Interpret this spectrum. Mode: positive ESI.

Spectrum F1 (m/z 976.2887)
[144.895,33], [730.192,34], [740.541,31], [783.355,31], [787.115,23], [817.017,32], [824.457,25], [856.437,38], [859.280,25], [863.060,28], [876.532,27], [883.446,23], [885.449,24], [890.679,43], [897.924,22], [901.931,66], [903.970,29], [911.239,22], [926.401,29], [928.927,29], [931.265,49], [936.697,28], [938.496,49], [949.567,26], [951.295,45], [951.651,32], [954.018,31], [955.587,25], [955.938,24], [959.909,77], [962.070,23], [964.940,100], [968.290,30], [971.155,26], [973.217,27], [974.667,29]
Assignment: Losses from the precursor: CH3NO to 931.265. Formula: undetermined. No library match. The spectrum may be mixed. It comes off at 9.4 min. Collision energy 15.

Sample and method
Mass spectrometer: Waters SYNAPT G2-S
